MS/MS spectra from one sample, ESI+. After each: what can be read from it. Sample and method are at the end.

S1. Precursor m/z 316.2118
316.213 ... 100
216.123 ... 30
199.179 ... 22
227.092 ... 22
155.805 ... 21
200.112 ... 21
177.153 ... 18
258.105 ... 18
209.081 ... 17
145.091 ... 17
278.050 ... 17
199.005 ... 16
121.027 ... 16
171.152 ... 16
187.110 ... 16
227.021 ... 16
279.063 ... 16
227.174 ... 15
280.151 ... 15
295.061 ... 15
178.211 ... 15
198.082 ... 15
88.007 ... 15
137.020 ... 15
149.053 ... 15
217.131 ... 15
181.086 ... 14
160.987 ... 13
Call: Tentative composition C16H30NO5+. This spectrum alone may not be enough to confirm it. Much of the strong signal is not assigned to this ion. Observed at 2.0 min.

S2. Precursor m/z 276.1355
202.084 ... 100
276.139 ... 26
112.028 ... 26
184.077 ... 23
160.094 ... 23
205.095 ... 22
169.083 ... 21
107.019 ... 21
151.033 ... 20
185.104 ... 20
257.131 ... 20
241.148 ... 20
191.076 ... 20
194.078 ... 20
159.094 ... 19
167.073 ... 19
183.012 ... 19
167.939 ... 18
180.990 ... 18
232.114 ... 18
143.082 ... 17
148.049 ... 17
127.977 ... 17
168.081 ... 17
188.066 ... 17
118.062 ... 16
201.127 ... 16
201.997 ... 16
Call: Tentative composition C17H19NNaO+. Another ion of the same compound would help confirm this. Much of the strong signal is not assigned to this ion. Observed at 2.0 min.

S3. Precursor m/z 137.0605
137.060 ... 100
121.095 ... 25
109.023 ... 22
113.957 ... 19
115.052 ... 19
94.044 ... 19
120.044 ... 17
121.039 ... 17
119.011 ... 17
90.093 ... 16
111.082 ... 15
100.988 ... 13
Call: Tentative composition C8H9O2+. This scan alone may not settle the call. Much of the strong signal is not assigned to this ion. Observed at 2.2 min.

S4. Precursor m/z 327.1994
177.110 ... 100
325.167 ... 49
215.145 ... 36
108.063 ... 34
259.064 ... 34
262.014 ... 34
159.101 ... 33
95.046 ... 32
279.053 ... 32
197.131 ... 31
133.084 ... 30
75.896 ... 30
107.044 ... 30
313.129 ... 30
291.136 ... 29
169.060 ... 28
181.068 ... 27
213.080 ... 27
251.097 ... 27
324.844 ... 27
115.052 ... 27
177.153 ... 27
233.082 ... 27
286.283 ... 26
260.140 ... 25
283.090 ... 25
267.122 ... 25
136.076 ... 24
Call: Tentative composition C14H31O8+. This scan alone may not settle the call. Much of the strong signal is not assigned to this ion. Observed at 2.3 min.

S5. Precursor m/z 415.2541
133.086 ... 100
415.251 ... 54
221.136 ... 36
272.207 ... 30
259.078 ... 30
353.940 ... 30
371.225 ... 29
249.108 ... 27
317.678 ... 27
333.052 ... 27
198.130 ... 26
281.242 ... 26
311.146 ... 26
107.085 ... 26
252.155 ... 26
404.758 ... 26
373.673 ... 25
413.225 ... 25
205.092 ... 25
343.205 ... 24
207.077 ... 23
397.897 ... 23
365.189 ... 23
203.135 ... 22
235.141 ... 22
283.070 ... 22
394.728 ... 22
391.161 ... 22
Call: Tentative composition C18H39O10+. Another ion of the same compound would help confirm this. Much of the strong signal is not assigned to this ion. Observed at 2.6 min.

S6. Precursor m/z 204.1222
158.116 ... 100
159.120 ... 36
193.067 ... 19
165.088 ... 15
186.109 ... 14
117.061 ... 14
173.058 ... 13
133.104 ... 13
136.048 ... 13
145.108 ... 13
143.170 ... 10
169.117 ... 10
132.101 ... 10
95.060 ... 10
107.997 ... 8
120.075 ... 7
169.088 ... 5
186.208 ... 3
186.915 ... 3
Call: Tentative composition C9H18NO4+. This scan alone may not settle the call. Observed at 2.6 min.

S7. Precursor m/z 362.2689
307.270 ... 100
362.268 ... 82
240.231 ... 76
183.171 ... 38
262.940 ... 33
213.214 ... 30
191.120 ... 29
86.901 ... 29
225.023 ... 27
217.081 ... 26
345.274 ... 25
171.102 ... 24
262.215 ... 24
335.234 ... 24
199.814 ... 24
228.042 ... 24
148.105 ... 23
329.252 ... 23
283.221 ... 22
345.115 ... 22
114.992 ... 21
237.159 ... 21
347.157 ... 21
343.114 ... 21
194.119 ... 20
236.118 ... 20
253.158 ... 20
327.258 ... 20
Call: Tentative composition C22H36NO3+. Much of the strong signal is not assigned to this ion. Observed at 4.7 min.

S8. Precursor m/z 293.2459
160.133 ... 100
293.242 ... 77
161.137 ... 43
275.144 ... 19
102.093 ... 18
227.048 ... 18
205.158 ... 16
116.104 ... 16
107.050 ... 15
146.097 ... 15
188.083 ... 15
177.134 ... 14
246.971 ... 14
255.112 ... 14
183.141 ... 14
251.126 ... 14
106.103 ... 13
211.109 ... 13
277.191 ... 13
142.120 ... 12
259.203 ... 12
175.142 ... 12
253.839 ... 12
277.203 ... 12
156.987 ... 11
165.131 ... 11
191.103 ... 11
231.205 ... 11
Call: [M+H]+ of C14H32N2O4; best candidate, uncertain: Edetol, CC(O)CN(CCN(CC(C)O)CC(C)O)CC(C)O. Observed at 4.7 min.

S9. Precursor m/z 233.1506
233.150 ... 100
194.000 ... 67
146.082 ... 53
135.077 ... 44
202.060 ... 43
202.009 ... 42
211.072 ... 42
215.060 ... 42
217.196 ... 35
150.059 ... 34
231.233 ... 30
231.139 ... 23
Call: Tentative composition C13H22NaO2+. Another ion of the same compound would help confirm this. Much of the strong signal is not assigned to this ion. Observed at 4.8 min.

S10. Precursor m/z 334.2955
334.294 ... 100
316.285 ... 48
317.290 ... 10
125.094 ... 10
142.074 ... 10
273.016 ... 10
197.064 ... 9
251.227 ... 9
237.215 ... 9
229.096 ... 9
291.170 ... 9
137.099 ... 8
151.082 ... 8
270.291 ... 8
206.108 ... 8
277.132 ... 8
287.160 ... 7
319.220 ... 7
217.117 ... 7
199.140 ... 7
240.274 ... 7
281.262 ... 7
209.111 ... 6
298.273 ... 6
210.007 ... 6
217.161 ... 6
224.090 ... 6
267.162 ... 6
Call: Tentative composition C18H40NO4+. Observed at 5.1 min.

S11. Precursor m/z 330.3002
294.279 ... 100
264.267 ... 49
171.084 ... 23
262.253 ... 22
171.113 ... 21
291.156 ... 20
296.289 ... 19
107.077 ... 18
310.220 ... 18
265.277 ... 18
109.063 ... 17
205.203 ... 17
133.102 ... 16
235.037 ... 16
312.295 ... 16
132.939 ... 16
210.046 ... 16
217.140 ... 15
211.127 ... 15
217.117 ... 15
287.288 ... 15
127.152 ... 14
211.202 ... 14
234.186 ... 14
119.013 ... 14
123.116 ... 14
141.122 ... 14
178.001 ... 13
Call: Tentative composition C19H40NO3+. Much of the strong signal is not assigned to this ion. Observed at 5.1 min.

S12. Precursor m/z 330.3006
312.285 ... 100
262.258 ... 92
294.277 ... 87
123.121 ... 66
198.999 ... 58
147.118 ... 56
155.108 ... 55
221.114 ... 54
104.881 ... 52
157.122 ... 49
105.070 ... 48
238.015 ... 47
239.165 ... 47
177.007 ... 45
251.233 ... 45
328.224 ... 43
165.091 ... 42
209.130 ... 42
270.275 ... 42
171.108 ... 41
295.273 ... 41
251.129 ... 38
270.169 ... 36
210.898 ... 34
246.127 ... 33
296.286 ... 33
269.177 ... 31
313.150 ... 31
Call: Tentative composition C19H40NO3+. This scan alone may not settle the call. Much of the strong signal is not assigned to this ion. Observed at 5.1 min.

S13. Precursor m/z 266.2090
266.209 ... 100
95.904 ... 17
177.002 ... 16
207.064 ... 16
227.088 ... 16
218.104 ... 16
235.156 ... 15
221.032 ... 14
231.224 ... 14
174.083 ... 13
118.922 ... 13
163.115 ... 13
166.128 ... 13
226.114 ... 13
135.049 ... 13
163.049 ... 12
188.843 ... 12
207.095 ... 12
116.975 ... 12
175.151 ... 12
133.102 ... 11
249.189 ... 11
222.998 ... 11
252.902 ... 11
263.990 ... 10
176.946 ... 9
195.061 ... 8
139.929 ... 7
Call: Tentative composition C14H29NNaO2+. Another ion of the same compound would help confirm this. Much of the strong signal is not assigned to this ion. Observed at 5.4 min.

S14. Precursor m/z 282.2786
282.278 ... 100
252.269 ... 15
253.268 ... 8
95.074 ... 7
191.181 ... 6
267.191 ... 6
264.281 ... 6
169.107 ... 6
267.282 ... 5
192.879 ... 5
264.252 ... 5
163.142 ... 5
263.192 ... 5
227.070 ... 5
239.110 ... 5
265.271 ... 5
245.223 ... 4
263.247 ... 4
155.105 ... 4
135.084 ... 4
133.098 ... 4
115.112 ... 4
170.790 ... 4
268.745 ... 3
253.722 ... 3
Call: Tentative composition C18H36NO+. This scan alone may not settle the call. Observed at 5.6 min.

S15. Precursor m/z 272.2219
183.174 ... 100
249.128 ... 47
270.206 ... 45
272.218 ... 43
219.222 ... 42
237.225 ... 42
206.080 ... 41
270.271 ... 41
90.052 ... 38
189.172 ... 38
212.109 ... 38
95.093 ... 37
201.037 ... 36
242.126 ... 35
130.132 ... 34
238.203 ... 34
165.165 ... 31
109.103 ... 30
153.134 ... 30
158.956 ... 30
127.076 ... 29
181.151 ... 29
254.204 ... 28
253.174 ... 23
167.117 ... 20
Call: Tentative composition C15H30NO3+. Much of the strong signal is not assigned to this ion. Observed at 5.8 min.

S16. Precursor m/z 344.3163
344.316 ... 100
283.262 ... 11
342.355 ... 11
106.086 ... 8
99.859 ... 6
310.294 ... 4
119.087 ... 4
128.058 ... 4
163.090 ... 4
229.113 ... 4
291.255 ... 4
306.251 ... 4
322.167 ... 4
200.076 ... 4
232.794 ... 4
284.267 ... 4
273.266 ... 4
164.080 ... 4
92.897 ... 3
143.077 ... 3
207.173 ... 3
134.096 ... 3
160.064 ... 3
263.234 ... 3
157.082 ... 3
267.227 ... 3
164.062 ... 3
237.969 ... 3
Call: Tentative composition C20H42NO3+. Observed at 6.1 min.

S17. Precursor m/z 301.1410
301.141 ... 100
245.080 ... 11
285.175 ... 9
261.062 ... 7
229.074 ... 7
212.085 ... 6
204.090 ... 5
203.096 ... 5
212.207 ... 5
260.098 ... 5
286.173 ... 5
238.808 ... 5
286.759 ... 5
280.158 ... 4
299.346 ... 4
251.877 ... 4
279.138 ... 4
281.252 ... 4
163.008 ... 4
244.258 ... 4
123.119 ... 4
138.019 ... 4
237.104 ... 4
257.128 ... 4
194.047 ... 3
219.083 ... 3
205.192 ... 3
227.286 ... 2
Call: Composition C16H22NaO4+; not identified further. Another ion of the same compound would help confirm this. Observed at 6.4 min.

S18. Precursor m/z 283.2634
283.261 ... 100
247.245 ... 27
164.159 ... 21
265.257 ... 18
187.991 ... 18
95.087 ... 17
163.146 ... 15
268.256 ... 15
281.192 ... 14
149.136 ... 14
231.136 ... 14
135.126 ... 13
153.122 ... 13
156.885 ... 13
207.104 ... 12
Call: Tentative composition C18H35O2+. This scan alone may not settle the call. Much of the strong signal is not assigned to this ion. Observed at 6.7 min.

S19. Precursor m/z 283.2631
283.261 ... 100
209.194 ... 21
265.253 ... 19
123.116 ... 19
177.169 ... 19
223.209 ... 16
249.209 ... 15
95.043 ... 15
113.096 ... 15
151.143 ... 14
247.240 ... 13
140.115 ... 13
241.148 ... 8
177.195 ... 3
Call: Tentative composition C18H35O2+. Observed at 6.7 min.

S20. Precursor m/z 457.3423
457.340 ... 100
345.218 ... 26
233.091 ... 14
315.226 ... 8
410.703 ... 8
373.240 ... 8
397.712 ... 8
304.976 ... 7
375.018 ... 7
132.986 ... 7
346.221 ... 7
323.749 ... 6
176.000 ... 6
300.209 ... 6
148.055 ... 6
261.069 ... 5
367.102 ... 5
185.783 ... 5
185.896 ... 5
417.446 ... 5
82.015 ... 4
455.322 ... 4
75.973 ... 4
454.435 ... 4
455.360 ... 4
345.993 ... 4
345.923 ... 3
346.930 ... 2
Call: Tentative composition C28H45N2O3+. Observed at 9.3 min.

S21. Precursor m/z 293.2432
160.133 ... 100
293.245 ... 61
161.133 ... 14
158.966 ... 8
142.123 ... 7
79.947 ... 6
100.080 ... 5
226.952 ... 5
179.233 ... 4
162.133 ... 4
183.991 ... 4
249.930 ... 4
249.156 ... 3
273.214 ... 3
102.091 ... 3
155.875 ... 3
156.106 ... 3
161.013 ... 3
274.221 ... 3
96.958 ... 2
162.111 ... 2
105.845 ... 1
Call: [M+H]+ of C14H32N2O4; best candidate, uncertain: Edetol, CC(O)CN(CCN(CC(C)O)CC(C)O)CC(C)O. Observed at 9.7 min.
Structure candidates for C14H32N2O4 [M+H]+, most likely first: Edetol, CC(O)CN(CCN(CC(C)O)CC(C)O)CC(C)O 0.60 | none of these 0.40
Peak formulas, by exact mass: 142.123 C8H16NO+ | 160.133 C8H18NO2+ | 161.133 C12H17+ | 293.245 C14H33N2O4+ precursor

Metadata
Source: Homo sapiens
MS platform: maXis
Preparation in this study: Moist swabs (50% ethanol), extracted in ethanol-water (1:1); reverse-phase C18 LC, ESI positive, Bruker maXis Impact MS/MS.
Sample metadata: method: electrospray ionization (positive), C18 reverse phase, maXis Impact; extract: ethanol-water (1:1); clinical group: healthy; material: skin swab
Data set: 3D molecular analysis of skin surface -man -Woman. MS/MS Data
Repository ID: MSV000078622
